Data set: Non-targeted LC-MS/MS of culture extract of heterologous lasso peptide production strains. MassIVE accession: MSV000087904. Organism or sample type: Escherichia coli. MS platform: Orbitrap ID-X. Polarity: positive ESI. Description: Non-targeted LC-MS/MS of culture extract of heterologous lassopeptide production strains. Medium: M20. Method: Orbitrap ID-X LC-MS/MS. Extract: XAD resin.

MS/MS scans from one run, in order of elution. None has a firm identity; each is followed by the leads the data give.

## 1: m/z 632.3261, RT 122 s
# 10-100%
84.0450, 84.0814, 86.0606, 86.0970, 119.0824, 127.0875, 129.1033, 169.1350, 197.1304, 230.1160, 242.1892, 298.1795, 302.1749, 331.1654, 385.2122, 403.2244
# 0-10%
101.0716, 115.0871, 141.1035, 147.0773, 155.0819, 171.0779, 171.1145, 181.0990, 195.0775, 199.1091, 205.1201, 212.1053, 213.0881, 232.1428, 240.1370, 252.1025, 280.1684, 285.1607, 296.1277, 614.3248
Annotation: Ion formula probably C26H46N7O11+.
Fragment ions: 84.0450 = C4H6NO+ | 84.0814 = C5H10N+ | 86.0606 = C4H8NO+ | 86.0970 = C5H12N+ | 101.0716 = C4H9N2O+ | 115.0871 = C5H11N2O+ | 119.0824 = C4H11N2O2+ | 127.0875 = C6H11N2O+ | 129.1033 = C6H13N2O+ | 147.0773 = C5H11N2O3+ | 155.0819 = C7H11N2O2+ | 195.0775 = C9H11N2O3+ | 205.1201 = C9H13N6+ | 252.1025 = C16H14NO2+ | 285.1607 = C17H21N2O2+ | 296.1277 = C18H18NO3+ | 298.1795 = C19H24NO2+ | 302.1749 = C18H24NO3+ | 331.1654 = C18H23N2O4+ | 403.2244 = C22H31N2O5+

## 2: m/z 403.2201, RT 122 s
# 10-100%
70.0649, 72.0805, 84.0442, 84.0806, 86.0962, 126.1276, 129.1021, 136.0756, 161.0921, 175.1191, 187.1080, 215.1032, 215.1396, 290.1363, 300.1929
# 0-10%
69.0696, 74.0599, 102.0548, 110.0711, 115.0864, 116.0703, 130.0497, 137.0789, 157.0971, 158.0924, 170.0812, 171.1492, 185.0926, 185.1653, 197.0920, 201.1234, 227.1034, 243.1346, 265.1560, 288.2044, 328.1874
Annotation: Low-mass fragments fit 171.1492 C9H19N2O+, 161.0921 C6H13N2O3+, 136.0756 C8H10NO+, 130.0497 C5H8NO3+, 129.1021 C6H13N2O+, 126.1276 C8H16N+, 116.0703 C5H10NO2+, 110.0711 C5H8N3+, 86.0962 C5H12N+, 84.0806 C5H10N+, 84.0442 C4H6NO+, 74.0599 C3H8NO+, 72.0805 C4H10N+, 70.0649 C4H8N+. No confident formula. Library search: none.

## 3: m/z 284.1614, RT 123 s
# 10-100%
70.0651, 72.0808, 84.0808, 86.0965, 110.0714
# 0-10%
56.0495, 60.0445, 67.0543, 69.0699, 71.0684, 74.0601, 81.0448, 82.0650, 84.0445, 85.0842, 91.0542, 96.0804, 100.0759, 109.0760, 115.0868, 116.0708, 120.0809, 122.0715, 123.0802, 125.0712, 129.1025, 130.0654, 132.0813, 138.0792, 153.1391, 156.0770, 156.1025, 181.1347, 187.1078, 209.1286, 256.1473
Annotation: Ion formula probably C13H22N3O4+. Another ion of the same compound would help confirm this.
Fragment ions: 56.0495 = C3H6N+ | 70.0651 = C4H8N+ | 72.0808 = C4H10N+ | 84.0445 = C4H6NO+ | 84.0808 = C5H10N+ | 86.0965 = C5H12N+ | 110.0714 = C5H8N3+ | 120.0809 = C8H10N+ | 129.1025 = C6H13N2O+ | 130.0654 = C9H8N+ | 153.1391 = C9H17N2+

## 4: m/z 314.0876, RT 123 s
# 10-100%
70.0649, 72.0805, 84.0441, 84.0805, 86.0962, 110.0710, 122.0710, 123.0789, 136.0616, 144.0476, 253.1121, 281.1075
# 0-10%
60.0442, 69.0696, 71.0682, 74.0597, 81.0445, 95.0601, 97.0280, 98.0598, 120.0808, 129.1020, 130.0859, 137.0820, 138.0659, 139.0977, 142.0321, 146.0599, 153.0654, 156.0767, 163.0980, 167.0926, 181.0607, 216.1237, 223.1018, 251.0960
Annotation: Low-mass fragments fit 139.0977 C6H11N4+, 137.0820 C6H9N4+, 136.0616 C5H6N5+, 122.0710 C6H8N3+, 110.0710 C5H8N3+, 86.0962 C5H12N+, 84.0805 C5H10N+, 84.0441 C4H6NO+, 81.0445 C4H5N2+, 72.0805 C4H10N+, 70.0649 C4H8N+. No confident formula. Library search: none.

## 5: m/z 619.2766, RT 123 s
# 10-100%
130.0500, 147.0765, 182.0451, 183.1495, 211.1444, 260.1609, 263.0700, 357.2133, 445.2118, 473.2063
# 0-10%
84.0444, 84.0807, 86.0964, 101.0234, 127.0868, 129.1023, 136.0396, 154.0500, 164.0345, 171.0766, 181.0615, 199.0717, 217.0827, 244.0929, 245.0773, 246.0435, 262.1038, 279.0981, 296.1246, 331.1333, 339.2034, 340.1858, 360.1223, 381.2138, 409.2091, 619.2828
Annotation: Ion formula probably C25H43N6O10S+.
Fragment ions: 86.0964 = C5H12N+ | 101.0234 = C4H5O3+ | 130.0500 = C5H8NO3+ | 147.0765 = C5H11N2O3+ | 164.0345 = C8H6NO3+ | 171.0766 = C7H11N2O3+ | 182.0451 = C8H8NO4+ | 183.1495 = C10H19N2O+ | 211.1444 = C11H19N2O2+ | 246.0435 = C9H12NO5S+ | 260.1609 = C11H22N3O4+ | 360.1223 = C14H22N3O6S+ | 473.2063 = C20H33N4O7S+ | 619.2828 = precursor

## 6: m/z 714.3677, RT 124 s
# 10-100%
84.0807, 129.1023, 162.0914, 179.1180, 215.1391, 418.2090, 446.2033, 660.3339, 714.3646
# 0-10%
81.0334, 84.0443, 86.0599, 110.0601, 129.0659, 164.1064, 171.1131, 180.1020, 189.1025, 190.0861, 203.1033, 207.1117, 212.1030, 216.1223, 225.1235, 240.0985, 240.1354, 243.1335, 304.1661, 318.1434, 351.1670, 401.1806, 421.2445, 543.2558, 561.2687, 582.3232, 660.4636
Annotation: Losses from the precursor: 3 H2O to 660.3339. Low-mass fragments fit 129.1023 C6H13N2O+, 129.0659 C5H9N2O2+, 84.0807 C5H10N+, 84.0443 C4H6NO+, 81.0334 C5H5O+. No confident formula. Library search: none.

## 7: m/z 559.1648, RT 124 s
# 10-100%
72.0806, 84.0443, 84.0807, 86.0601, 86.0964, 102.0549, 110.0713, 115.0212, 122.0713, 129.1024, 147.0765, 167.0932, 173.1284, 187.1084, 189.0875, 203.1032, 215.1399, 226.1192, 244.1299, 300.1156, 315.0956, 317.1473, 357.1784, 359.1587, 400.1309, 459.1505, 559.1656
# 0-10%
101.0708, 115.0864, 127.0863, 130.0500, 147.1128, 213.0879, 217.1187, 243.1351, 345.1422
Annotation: Low-mass fragments fit 173.1284 C8H17N2O2+, 167.0932 C7H11N4O+, 147.1128 C6H15N2O2+, 147.0765 C5H11N2O3+, 130.0500 C5H8NO3+, 129.1024 C6H13N2O+, 127.0863 C6H11N2O+, 122.0713 C6H8N3+, 115.0864 C5H11N2O+, 110.0713 C5H8N3+, 102.0549 C4H8NO2+, 101.0708 C4H9N2O+, 86.0964 C5H12N+, 86.0601 C4H8NO+, 84.0807 C5H10N+, 84.0443 C4H6NO+, 72.0806 C4H10N+. No confident formula. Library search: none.

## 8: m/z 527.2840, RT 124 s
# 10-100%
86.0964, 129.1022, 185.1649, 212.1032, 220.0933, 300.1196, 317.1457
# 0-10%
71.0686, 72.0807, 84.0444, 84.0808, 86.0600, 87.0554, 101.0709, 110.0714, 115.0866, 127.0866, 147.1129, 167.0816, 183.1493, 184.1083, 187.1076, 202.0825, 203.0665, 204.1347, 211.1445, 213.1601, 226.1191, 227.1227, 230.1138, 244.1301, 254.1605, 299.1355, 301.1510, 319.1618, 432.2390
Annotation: Ion formula probably C23H39N6O8+.
Fragment ions: 72.0807 = C4H10N+ | 84.0808 = C5H10N+ | 86.0600 = C4H8NO+ | 86.0964 = C5H12N+ | 110.0714 = C5H8N3+ | 115.0866 = C5H11N2O+ | 129.1022 = C6H13N2O+ | 167.0816 = C8H11N2O2+ | 183.1493 = C10H19N2O+ | 184.1083 = C8H14N3O2+ | 185.1649 = C10H21N2O+ | 202.0825 = C7H12N3O4+ | 203.0665 = C7H11N2O5+ | 204.1347 = C8H18N3O3+ | 212.1032 = C9H14N3O3+ | 220.0933 = C7H14N3O5+ | 226.1191 = C10H16N3O3+ | 230.1138 = C9H16N3O4+ | 299.1355 = C12H19N4O5+ | 300.1196 = C12H18N3O6+ | 317.1457 = C12H21N4O6+ | 319.1618 = C12H23N4O6+

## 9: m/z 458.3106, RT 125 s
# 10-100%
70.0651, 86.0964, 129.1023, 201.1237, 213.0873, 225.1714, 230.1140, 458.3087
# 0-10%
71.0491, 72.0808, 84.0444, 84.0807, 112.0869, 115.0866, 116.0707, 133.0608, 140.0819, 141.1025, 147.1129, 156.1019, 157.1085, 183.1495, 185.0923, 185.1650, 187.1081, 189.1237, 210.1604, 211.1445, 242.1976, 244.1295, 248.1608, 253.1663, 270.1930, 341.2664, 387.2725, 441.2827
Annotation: Likely formula C20H39N7O5 ([M+H]+, ion C20H40N7O5+).
Fragment ions: 70.0651 = C4H8N+ | 72.0808 = C4H10N+ | 84.0807 = C5H10N+ | 86.0964 = C5H12N+ | 112.0869 = C5H10N3+ | 129.1023 = C6H13N2O+ | 133.0608 = C4H9N2O3+ | 157.1085 = C6H13N4O+ | 183.1495 = C10H19N2O+ | 201.1237 = C9H17N2O3+ | 213.0873 = C9H13N2O4+ | 225.1714 = C11H21N4O+ | 230.1140 = C9H16N3O4+ | 244.1295 = C10H18N3O4+ | 253.1663 = C12H21N4O2+ | 458.3087 = precursor

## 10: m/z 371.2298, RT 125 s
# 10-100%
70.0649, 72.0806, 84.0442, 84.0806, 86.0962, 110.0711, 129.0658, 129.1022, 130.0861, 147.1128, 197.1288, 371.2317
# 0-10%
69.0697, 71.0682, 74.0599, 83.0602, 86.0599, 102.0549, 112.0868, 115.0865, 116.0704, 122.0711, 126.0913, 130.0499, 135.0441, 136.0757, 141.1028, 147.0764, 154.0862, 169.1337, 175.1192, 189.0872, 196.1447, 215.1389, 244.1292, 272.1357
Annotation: Likely formula C17H30N4O5 ([M+H]+, ion C17H31N4O5+).
Fragment ions: 70.0649 = C4H8N+ | 72.0806 = C4H10N+ | 74.0599 = C3H8NO+ | 84.0442 = C4H6NO+ | 84.0806 = C5H10N+ | 86.0599 = C4H8NO+ | 86.0962 = C5H12N+ | 110.0711 = C5H8N3+ | 115.0865 = C5H11N2O+ | 116.0704 = C5H10NO2+ | 122.0711 = C6H8N3+ | 126.0913 = C7H12NO+ | 129.0658 = C5H9N2O2+ | 129.1022 = C6H13N2O+ | 130.0499 = C5H8NO3+ | 130.0861 = C6H12NO2+ | 135.0441 = C8H7O2+ | 136.0757 = C8H10NO+ | 147.1128 = C6H15N2O2+ | 154.0862 = C8H12NO2+ | 169.1337 = C9H17N2O+ | 175.1192 = C6H15N4O2+ | 197.1288 = C10H17N2O2+ | 215.1389 = C10H19N2O3+ | 371.2317 = precursor
Possible structures for C17H30N4O5 [M+H]+ (probability): Pyroglutamylisoleucyllysine, CCC(C)C(NC(=O)C1CCC(=O)N1)C(=O)NC(CCCCN)C(=O)O 0.12 | none of these 0.88

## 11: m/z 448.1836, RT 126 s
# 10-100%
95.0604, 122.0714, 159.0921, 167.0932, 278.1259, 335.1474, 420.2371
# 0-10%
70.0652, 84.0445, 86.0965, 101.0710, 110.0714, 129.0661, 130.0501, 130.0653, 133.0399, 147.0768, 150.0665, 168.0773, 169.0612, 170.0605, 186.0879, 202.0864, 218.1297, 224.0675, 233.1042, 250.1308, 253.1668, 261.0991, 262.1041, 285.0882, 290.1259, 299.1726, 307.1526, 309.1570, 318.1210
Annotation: Tentatively NC(=O)CCC(NC(=O)C(CC(=O)O)NC(=O)C(N)Cc1c[nH]c2ccccc12)C(=O)O or a related isomer (C20H25N5O7, [M+H]+).
Fragment ions: 84.0445 = C4H6NO+ | 86.0965 = C5H12N+ | 95.0604 = C5H7N2+ | 110.0714 = C5H8N3+ | 122.0714 = C6H8N3+ | 130.0501 = C5H8NO3+ | 130.0653 = C9H8N+ | 147.0768 = C5H11N2O3+ | 150.0665 = C7H8N3O+ | 159.0921 = C10H11N2+ | 167.0932 = C7H11N4O+ | 170.0605 = C11H8NO+ | 224.0675 = C9H10N3O4+ | 250.1308 = C11H16N5O2+ | 261.0991 = C12H13N4O3+ | 335.1474 = C16H21N3O5+•
Possible structures for C20H25N5O7 [M+H]+ (probability): NC(=O)CCC(NC(=O)C(CC(=O)O)NC(=O)C(N)Cc1c[nH]c2ccccc12)C(=O)O 0.19 | none of these 0.81

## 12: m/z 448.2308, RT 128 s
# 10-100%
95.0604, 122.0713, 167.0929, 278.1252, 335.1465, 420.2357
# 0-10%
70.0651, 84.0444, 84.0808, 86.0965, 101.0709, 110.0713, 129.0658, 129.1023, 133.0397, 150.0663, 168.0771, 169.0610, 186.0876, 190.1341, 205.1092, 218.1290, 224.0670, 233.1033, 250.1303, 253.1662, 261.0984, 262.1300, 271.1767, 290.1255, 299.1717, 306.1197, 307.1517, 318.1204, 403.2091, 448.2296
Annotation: Losses from the precursor: CO to 420.2357. Low-mass fragments fit 167.0929 C7H11N4O+, 122.0713 C6H8N3+, 110.0713 C5H8N3+, 95.0604 C5H7N2+, 86.0965 C5H12N+. No confident formula. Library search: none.

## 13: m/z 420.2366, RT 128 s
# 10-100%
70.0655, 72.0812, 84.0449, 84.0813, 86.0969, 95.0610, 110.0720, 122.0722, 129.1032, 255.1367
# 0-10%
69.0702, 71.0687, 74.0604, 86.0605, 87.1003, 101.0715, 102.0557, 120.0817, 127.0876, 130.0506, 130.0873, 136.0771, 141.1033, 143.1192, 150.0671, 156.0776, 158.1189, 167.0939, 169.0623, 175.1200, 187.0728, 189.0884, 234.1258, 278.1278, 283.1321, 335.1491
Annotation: Low-mass fragments fit 95.0610 C5H7N2+, 86.0969 C5H12N+, 86.0605 C4H8NO+, 84.0813 C5H10N+, 84.0449 C4H6NO+, 74.0604 C3H8NO+, 72.0812 C4H10N+, 70.0655 C4H8N+. No confident formula. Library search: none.

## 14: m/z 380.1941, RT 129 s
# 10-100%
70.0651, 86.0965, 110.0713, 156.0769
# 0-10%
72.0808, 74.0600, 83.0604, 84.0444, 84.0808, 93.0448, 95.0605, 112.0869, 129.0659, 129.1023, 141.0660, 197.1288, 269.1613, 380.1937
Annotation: Ion formula probably C17H26N5O5+.
Fragment ions: 70.0651 = C4H8N+ | 72.0808 = C4H10N+ | 84.0444 = C4H6NO+ | 84.0808 = C5H10N+ | 86.0965 = C5H12N+ | 110.0713 = C5H8N3+ | 129.1023 = C6H13N2O+ | 156.0769 = C6H10N3O2+ | 197.1288 = C10H17N2O2+ | 380.1937 = precursor

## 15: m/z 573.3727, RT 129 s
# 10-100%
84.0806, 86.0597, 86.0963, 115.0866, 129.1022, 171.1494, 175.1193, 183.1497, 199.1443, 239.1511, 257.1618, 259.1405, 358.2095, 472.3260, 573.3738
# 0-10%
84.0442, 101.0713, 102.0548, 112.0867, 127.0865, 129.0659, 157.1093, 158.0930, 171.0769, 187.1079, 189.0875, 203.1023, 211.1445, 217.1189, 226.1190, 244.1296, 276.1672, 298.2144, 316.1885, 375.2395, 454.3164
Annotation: Low-mass fragments fit 171.1494 C9H19N2O+, 171.0769 C7H11N2O3+, 129.1022 C6H13N2O+, 129.0659 C5H9N2O2+, 127.0865 C6H11N2O+, 115.0866 C5H11N2O+, 112.0867 C5H10N3+, 102.0548 C4H8NO2+, 101.0713 C4H9N2O+, 86.0963 C5H12N+, 86.0597 C4H8NO+, 84.0806 C5H10N+, 84.0442 C4H6NO+. No confident formula. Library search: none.

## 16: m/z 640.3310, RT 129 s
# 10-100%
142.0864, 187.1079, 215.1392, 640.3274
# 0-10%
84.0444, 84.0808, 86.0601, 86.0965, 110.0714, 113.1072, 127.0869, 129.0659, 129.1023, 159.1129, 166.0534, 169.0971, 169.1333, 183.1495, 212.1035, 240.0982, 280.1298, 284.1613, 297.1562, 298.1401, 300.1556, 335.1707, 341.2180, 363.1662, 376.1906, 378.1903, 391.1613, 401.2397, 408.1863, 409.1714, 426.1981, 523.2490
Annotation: Low-mass fragments fit 142.0864 C7H12NO2+, 84.0808 C5H10N+. No confident formula. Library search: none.
